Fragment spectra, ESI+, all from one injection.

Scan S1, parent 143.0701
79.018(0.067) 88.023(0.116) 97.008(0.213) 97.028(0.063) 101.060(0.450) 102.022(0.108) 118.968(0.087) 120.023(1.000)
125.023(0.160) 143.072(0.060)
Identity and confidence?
The ion is C7H11O3+. This scan alone may not settle the call. RT 511 s.

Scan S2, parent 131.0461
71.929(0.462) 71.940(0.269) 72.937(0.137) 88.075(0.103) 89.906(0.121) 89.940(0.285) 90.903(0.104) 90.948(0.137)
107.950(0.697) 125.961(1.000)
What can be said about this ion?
Likely inorganic or metal-containing ion. RT 507 s.

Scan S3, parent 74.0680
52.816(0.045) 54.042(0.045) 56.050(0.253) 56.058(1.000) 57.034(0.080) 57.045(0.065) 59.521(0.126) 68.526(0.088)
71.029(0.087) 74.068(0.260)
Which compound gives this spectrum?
The ion is C4H9O+. What was isolated is the M+1 isotope of that ion. RT 503 s.

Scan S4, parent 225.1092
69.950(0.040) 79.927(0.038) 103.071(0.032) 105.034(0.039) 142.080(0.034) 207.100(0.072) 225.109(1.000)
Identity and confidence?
Best ion formula, uncertain: C10H18NaO4+. RT 515 s.

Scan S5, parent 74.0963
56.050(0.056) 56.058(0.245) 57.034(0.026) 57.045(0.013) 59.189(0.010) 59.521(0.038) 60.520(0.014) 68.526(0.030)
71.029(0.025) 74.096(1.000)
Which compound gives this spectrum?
Best ion formula, uncertain: C4H12N+. RT 506 s.

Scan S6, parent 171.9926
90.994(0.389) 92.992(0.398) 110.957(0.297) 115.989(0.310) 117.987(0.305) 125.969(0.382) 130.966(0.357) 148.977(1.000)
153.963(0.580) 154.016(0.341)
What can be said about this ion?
Likely inorganic or metal-containing ion. This scan alone may not settle the call. RT 512 s.

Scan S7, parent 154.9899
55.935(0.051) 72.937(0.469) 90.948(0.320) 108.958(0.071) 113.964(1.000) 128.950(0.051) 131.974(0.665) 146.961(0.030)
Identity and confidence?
Likely inorganic or metal-containing ion. RT 509 s.

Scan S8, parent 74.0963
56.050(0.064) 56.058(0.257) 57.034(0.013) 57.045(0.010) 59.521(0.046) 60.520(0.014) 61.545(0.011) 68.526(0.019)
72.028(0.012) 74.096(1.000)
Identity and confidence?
Best ion formula, uncertain: C4H12N+. RT 512 s.

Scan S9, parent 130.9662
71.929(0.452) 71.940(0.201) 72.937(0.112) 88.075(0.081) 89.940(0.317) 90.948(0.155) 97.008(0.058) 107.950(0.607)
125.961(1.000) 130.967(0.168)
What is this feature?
Likely inorganic or metal-containing ion. RT 510 s.

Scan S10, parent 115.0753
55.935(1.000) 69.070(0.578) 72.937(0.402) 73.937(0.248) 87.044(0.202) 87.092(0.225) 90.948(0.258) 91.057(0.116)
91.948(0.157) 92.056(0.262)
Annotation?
Likely formula C6H10O2 ([M+H]+, ion C6H11O2+). Some main peaks are unassigned, so the spectrum may be mixed. RT 507 s.

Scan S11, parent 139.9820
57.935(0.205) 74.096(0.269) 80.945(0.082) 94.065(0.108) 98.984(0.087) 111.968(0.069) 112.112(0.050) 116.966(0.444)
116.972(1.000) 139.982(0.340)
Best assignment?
Likely inorganic or metal-containing ion. RT 511 s.

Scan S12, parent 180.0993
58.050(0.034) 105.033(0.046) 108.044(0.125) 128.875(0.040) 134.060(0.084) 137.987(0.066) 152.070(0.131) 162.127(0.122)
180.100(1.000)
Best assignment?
The ion is C8H15NNaO2+. This ion alone may not settle the call. RT 509 s.

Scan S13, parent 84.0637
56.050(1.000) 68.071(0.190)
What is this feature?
Likely formula C4H6N2 ([M+H]+, ion C4H7N2+). What was isolated is the M+1 isotope of that ion. RT 514 s.

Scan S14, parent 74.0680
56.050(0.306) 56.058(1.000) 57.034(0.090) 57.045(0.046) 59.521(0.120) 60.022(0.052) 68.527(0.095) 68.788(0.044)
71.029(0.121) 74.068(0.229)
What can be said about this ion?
The ion is C4H9O+. What was isolated is the M+1 isotope of that ion. RT 510 s.

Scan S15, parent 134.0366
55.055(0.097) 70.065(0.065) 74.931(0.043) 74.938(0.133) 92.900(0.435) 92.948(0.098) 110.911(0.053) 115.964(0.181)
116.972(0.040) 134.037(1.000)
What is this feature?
Fragments with one fitting formula: 70.065 C4H8N+, 55.055 C4H7+. RT 508 s.

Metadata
Sample origin: Homo sapiens
Preparation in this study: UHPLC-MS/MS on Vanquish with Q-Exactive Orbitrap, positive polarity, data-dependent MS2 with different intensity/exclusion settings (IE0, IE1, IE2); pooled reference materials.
Material: serum (reference material SRM 971)
Method: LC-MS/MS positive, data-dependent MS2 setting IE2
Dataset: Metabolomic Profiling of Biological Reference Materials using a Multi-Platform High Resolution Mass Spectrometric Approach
